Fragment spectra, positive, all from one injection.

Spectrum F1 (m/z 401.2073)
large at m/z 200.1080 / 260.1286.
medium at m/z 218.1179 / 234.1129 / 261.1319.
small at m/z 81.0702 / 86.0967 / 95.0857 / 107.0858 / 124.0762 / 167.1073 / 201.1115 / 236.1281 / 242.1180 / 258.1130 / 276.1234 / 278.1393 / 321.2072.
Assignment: Ion formula probably C22H29N2O5+. Retention time: 211 s.
Peak assignments: 278.1393 C15H20NO4+; 276.1234 C15H18NO4+; 260.1286 C15H18NO3+; 258.1130 C15H16NO3+; 242.1180 C15H16NO2+; 236.1281 C13H18NO3+; 234.1129 C13H16NO3+; 218.1179 C13H16NO2+; 200.1080 C13H14NO+; 167.1073 C10H15O2+; 124.0762 C7H10NO+; 107.0858 C8H11+; 95.0857 C7H11+; 86.0967 C5H12N+; 81.0702 C6H9+

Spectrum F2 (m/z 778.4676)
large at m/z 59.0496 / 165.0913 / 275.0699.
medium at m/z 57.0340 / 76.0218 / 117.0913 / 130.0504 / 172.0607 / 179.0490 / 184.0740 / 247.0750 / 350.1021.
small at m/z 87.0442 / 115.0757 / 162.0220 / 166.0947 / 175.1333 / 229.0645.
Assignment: Ion formula probably C41H68N3O9S+. Retention time: 353 s.
Peak assignments: 184.0740 C9H12O4+•; 175.1333 C9H19O3+; 172.0607 C7H10NO4+; 165.0913 C10H13O2+; 162.0220 C5H8NO3S+; 130.0504 C5H8NO3+; 117.0913 C6H13O2+; 115.0757 C6H11O2+; 87.0442 C4H7O2+; 76.0218 C2H6NS+; 59.0496 C3H7O+; 57.0340 C3H5O+

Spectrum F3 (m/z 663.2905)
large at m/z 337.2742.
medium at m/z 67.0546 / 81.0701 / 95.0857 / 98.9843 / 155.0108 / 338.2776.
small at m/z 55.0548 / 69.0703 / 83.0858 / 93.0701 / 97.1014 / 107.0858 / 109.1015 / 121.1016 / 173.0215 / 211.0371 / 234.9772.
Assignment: Fragments with one fitting formula: 121.1016 C9H13+, 109.1015 C8H13+, 107.0858 C8H11+, 97.1014 C7H13+, 95.0857 C7H11+, 93.0701 C7H9+, 83.0858 C6H11+, 81.0701 C6H9+, 69.0703 C5H9+, 67.0546 C5H7+, 55.0548 C4H7+. Retention time: 295 s.

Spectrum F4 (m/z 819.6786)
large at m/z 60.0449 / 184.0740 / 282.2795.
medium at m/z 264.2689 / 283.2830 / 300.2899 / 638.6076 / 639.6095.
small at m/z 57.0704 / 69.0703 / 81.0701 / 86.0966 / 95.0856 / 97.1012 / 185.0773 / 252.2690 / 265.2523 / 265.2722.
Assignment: Fragments with one fitting formula: 97.1012 C7H13+, 95.0856 C7H11+, 86.0966 C5H12N+, 81.0701 C6H9+, 69.0703 C5H9+, 60.0449 C2H6NO+, 57.0704 C4H9+. Retention time: 431 s.

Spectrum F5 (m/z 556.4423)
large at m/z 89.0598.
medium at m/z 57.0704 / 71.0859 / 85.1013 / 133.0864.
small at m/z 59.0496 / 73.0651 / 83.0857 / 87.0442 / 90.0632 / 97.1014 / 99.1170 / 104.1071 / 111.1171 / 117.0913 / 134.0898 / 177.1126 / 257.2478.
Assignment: Likely Octaethylene glycol monododecyl ether, CCCCCCCCCCCCOCCOCCOCCOCCOCCOCCOCCOCCO or a close isomer (C28H58O9, [M+NH4]+). Likely class: Organooxygen compounds. Retention time: 327 s.
Candidates for C28H58O9 [M+NH4]+, with the chance of each: Octaethylene glycol monododecyl ether, CCCCCCCCCCCCOCCOCCOCCOCCOCCOCCOCCOCCO: 0.73; other: 0.27
Peak assignments: 257.2478 C16H33O2+; 177.1126 C8H17O4+; 133.0864 C6H13O3+; 117.0913 C6H13O2+; 97.1014 C7H13+; 89.0598 C4H9O2+; 87.0442 C4H7O2+; 85.1013 C6H13+; 73.0651 C4H9O+; 71.0859 C5H11+; 57.0704 C4H9+

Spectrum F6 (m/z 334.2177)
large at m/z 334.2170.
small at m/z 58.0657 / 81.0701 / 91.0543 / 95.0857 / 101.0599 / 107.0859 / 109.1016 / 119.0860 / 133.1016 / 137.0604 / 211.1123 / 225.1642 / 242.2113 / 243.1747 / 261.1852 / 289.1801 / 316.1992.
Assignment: Fragments with one fitting formula: 133.1016 C10H13+, 119.0860 C9H11+, 109.1016 C8H13+, 107.0859 C8H11+, 101.0599 C5H9O2+, 95.0857 C7H11+, 91.0543 C7H7+, 81.0701 C6H9+, 58.0657 C3H8N+. Commonly read as 91.0543 (benzyl or tropylium), though other structures fit. Retention time: 228 s.

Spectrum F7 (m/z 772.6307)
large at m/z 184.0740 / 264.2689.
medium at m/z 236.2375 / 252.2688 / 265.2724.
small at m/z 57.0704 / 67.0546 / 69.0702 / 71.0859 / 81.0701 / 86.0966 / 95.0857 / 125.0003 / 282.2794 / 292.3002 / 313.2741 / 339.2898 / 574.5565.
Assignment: Fragments with one fitting formula: 95.0857 C7H11+, 86.0966 C5H12N+, 81.0701 C6H9+, 57.0704 C4H9+. Retention time: 344 s.

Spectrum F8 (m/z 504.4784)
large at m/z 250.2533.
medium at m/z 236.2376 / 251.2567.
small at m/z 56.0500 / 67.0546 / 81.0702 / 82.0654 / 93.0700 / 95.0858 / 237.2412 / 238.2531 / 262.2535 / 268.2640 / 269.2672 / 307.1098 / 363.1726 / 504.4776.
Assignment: Likely the lipid Cer 33:2;O2 (C33H63NO3, [M+H-H2O]+). Retention time: 396 s.
Peak assignments: 504.4776 C33H62NO2+ precursor; 268.2640 C17H34NO+; 250.2533 C17H32N+; 238.2531 C16H32N+; 236.2376 C16H30N+; 82.0654 C5H8N+

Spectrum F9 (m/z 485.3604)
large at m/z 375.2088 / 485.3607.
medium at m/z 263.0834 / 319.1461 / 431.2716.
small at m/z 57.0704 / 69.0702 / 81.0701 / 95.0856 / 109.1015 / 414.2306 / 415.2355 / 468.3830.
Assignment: The ion is C29H50NaO4+. This ion alone may not settle the call. Some main peaks are unassigned, so the spectrum may be mixed. Retention time: 361 s.

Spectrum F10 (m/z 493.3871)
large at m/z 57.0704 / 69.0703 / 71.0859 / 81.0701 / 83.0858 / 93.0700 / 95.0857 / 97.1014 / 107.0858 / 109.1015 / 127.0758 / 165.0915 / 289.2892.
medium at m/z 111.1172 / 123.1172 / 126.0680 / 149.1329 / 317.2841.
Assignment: Fragments with one fitting formula: 149.1329 C11H17+, 127.0758 C7H11O2+, 123.1172 C9H15+, 111.1172 C8H15+, 109.1015 C8H13+, 107.0858 C8H11+, 97.1014 C7H13+, 95.0857 C7H11+, 93.0700 C7H9+, 83.0858 C6H11+, 81.0701 C6H9+, 71.0859 C5H11+, 69.0703 C5H9+, 57.0704 C4H9+. Retention time: 354 s.

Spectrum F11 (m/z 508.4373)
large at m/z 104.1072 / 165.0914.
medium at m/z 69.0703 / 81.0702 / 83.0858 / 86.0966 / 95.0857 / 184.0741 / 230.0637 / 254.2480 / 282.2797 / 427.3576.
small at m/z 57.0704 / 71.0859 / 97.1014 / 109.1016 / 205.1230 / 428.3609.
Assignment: Fragments with one fitting formula: 109.1016 C8H13+, 104.1072 C5H14NO+, 97.1014 C7H13+, 95.0857 C7H11+, 86.0966 C5H12N+, 83.0858 C6H11+, 81.0702 C6H9+, 71.0859 C5H11+, 69.0703 C5H9+, 57.0704 C4H9+. Commonly read as 104.1072 (choline), though other structures fit. Retention time: 344 s.

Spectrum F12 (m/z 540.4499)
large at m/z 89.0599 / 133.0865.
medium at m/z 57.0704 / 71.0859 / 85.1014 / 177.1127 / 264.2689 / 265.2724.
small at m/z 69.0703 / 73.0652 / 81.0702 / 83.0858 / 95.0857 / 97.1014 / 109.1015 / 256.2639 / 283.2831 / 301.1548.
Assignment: Likely formula C28H58O8 ([M+NH4]+, ion C28H62NO8+). Retention time: 342 s.
Candidates for C28H58O8 [M+NH4]+, with the chance of each: CCCCCCCCCCCCCCOCCOCCOCCOCCOCCOCCOCCO: 0.50; other: 0.50
Peak assignments: 264.2689 C18H34N+; 256.2639 C16H34NO+; 109.1015 C8H13+; 97.1014 C7H13+; 95.0857 C7H11+; 85.1014 C6H13+; 83.0858 C6H11+; 81.0702 C6H9+; 73.0652 C4H9O+; 71.0859 C5H11+; 69.0703 C5H9+; 57.0704 C4H9+

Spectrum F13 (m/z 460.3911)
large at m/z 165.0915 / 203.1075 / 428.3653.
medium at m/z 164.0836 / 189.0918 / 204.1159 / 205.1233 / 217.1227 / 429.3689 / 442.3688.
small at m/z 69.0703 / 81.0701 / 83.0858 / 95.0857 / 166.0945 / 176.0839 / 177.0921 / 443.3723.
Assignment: Mass differences fit CH4O to 428.3653. Fragments with one fitting formula: 95.0857 C7H11+, 83.0858 C6H11+, 81.0701 C6H9+, 69.0703 C5H9+. Retention time: 430 s.

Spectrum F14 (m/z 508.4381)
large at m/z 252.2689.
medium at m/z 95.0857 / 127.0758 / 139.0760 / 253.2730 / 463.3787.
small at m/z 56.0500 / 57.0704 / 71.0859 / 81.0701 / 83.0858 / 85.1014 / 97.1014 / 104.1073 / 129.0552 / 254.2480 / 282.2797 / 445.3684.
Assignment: Tentative formulas, best first: C31H58NO4+, score 0.58. If C31H58NO4+: assigned ions: 463.3787 C29H51O4+, 445.3684 C29H49O3+, 282.2797 C18H36NO+, 254.2480 C16H32NO+, 252.2689 C17H34N+, 139.0760 C8H11O2+, 129.0552 C6H9O3+, 127.0758 C7H11O2+, 97.1014 C7H13+, 95.0857 C7H11+, 85.1014 C6H13+, 83.0858 C6H11+, 81.0701 C6H9+, 71.0859 C5H11+, 57.0704 C4H9+. Retention time: 364 s.

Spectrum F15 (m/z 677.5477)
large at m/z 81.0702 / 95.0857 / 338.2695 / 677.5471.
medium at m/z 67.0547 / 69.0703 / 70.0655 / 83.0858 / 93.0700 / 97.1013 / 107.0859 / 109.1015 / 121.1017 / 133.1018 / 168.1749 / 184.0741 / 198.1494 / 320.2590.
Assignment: Fragments with one fitting formula: 168.1749 C11H22N+, 133.1018 C10H13+, 121.1017 C9H13+, 109.1015 C8H13+, 107.0859 C8H11+, 97.1013 C7H13+, 95.0857 C7H11+, 93.0700 C7H9+, 83.0858 C6H11+, 81.0702 C6H9+, 70.0655 C4H8N+, 69.0703 C5H9+, 67.0547 C5H7+. Commonly read as 70.0655 (proline immonium), though other structures fit. Tentative formulas, best first: C40H73N2O6+, score 0.43. Retention time: 347 s.

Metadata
Species: Mus musculus
Mass spectrometer: Q-Exactive
Genotype: Apoe knockout
Material: feces
Project: ApoEKO IHC mousegut
Repository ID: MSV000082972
